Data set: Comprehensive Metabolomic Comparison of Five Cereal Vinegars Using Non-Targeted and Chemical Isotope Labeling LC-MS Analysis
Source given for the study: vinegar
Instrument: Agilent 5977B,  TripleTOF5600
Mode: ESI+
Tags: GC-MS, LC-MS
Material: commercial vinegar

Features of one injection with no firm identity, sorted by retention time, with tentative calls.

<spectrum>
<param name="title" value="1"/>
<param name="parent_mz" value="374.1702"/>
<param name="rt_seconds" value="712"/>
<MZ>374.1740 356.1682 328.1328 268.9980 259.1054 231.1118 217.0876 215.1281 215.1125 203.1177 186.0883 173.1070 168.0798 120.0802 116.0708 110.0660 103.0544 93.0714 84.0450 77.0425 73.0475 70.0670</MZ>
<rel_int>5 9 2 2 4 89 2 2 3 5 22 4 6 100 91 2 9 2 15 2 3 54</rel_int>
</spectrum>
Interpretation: Tentatively O=C1CCC(C(=O)NC(Cc2ccccc2)C(=O)N2CCCC2C(=O)O)N1 or a related isomer (C19H23N3O5, [M+H]+).
Structure candidates, most likely first: O=C1CCC(C(=O)NC(Cc2ccccc2)C(=O)N2CCCC2C(=O)O)N1 as [M+H]+ (0.59) | Glu-Phe-Pro, NC(CCC(=O)O)C(=O)NC(Cc1ccccc1)C(=O)N1CCCC1C(=O)O as [M+H-H2O]+ (0.08) | other (0.33)
Fragment ions: 374.1740 = precursor | 231.1118 = C13H15N2O2+ | 203.1177 = C12H15N2O+ | 186.0883 = C7H12N3O3+ | 168.0798 = C12H10N+ | 120.0802 = C8H10N+ | 116.0708 = C5H10NO2+ | 103.0544 = C8H7+ | 84.0450 = C4H6NO+

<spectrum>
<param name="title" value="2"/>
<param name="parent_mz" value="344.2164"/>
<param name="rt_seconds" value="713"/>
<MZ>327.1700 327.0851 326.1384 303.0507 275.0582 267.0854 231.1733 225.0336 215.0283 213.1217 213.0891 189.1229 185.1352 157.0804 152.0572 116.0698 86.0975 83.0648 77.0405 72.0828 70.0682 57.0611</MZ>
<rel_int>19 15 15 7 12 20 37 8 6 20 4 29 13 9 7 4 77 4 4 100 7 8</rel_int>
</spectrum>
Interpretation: Best ion formula, uncertain: C16H30N3O5+. This ion alone may not settle the call.

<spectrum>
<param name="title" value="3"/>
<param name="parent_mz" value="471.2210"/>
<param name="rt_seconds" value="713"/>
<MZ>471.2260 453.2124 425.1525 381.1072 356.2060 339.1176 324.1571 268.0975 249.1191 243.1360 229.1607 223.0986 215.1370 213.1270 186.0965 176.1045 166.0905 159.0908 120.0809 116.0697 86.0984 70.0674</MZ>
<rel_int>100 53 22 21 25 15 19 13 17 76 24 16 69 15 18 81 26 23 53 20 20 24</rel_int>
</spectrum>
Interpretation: Precursor loses H2O to 453.2124. Fragments with one fitting formula: 120.0809 C8H10N+, 116.0697 C5H10NO2+. Often a marker: 120.0809 (phenylalanine immonium); isomers are possible. Ranked ion formulas (unconfirmed): C25H29F2N4O3+ (score 0.09, explains 87%). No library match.

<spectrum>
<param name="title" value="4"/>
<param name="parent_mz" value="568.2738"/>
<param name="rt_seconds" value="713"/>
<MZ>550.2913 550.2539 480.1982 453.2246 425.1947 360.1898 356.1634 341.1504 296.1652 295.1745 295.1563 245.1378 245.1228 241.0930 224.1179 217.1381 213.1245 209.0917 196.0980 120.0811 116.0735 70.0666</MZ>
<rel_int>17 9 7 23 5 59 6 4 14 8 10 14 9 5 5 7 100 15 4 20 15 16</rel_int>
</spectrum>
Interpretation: Likely formula C29H37N5O7 ([M+H]+, ion C29H38N5O7+). A better scan would help confirm this.
Structure candidates for C29H37N5O7 [M+H]+, most likely first: O=C1CCC(C(=O)N2CCCC2C(=O)NC(Cc2ccccc2)C(=O)N2CCCC2C(=O)N2CCCC2C(=O)O)N1 (in silico) (0.16) | other (0.84)
Fragment ions: 341.1504 = C19H21N2O4+ | 296.1652 = C19H22NO2+ | 295.1745 = C13H27O7+ | 245.1378 = C12H21O5+ | 241.0930 = C9H13N4O4+ | 224.1179 = C14H14N3+ | 213.1245 = C10H17N2O3+ | 209.0917 = C10H13N2O3+ | 196.0980 = C10H14NO3+ | 120.0811 = C8H10N+

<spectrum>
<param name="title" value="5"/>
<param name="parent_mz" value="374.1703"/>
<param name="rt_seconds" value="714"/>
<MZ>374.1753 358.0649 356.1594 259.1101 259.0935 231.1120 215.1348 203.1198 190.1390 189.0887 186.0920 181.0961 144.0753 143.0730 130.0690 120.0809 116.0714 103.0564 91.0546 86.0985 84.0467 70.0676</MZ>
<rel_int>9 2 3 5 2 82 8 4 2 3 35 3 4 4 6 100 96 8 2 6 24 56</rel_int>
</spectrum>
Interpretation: Tentatively O=C1CCC(C(=O)NC(Cc2ccccc2)C(=O)N2CCCC2C(=O)O)N1 or a related isomer (C19H23N3O5, [M+H]+).
Structure candidates, most likely first: O=C1CCC(C(=O)NC(Cc2ccccc2)C(=O)N2CCCC2C(=O)O)N1 as [M+H]+ (0.59) | Glu-Phe-Pro, NC(CCC(=O)O)C(=O)NC(Cc1ccccc1)C(=O)N1CCCC1C(=O)O as [M+H-H2O]+ (0.08) | other (0.33)
Fragment ions: 374.1753 = precursor | 231.1120 = C13H15N2O2+ | 186.0920 = C12H12NO+ | 120.0809 = C8H10N+ | 116.0714 = C5H10NO2+

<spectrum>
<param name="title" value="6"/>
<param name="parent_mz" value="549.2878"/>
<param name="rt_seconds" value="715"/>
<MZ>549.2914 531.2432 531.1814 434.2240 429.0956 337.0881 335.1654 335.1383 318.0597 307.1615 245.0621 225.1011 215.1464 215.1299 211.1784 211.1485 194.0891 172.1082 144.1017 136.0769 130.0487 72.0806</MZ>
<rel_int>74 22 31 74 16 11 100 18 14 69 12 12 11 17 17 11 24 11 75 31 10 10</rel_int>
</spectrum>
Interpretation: Fragments with one fitting formula: 136.0769 C8H10NO+, 72.0806 C4H10N+. Often a marker: 136.0769 (tyrosine immonium); isomers are possible. No confident formula. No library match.

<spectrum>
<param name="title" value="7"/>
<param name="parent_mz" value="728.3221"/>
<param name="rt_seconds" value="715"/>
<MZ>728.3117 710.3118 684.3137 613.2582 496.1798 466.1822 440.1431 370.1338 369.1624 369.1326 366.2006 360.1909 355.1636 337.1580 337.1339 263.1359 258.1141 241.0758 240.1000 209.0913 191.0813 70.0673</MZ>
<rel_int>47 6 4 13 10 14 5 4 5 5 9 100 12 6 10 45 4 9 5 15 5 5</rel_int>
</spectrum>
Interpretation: Best ion formula, uncertain: C34H46N7O11+. This ion alone may not settle the call.
Fragment ions: 710.3118 = C34H44N7O10+ (loss of H2O) | 613.2582 = C29H37N6O9+ | 337.1580 = C25H21O+ | 263.1359 = C9H19N4O5+ | 241.0758 = C17H9N2+ | 240.1000 = C11H10N7+ | 209.0913 = C10H13N2O3+ | 191.0813 = C10H11N2O2+

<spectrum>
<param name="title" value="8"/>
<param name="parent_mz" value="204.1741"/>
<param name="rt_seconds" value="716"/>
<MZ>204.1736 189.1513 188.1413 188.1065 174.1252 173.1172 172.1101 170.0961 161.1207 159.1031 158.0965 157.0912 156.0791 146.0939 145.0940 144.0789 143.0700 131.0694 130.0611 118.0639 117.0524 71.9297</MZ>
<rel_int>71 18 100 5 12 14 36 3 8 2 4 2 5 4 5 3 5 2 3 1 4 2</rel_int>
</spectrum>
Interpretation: Best ion formula, uncertain: C14H22N+. The call may need more than this one scan. Much of the strong signal is not assigned to this ion.
